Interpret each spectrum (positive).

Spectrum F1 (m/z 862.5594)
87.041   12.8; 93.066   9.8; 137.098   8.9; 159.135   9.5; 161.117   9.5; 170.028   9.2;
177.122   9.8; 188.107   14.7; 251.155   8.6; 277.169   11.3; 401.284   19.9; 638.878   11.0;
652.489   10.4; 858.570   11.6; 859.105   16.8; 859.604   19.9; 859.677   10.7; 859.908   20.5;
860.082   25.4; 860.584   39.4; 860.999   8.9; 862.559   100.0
Small ions: 161.117 C8H17O3+. No formula scored well. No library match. Retention time: 7.9 min.

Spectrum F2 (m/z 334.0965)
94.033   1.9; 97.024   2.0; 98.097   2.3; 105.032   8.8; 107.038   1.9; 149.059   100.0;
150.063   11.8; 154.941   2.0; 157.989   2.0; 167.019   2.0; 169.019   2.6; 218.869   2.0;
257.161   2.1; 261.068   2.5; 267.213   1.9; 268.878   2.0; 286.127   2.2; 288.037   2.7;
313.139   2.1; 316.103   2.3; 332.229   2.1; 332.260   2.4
No formula scored well. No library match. Retention time: 0.7 min.

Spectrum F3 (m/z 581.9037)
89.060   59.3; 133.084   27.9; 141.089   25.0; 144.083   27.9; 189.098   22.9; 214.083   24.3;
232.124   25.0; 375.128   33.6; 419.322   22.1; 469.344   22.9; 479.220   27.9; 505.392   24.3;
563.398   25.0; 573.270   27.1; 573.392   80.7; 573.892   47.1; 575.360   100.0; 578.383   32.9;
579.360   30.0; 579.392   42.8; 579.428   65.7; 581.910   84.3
Small ions: 89.060 C4H9O2+. No formula scored well. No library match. Retention time: 7.6 min.

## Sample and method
Source: Homo sapiens
MS platform: maXis
Preparation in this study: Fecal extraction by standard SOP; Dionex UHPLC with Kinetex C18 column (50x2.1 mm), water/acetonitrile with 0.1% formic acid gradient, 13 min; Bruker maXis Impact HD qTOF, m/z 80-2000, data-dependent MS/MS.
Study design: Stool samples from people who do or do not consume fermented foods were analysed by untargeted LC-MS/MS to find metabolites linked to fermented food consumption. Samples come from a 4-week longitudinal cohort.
Material: feces
Title: Danone fermentation study
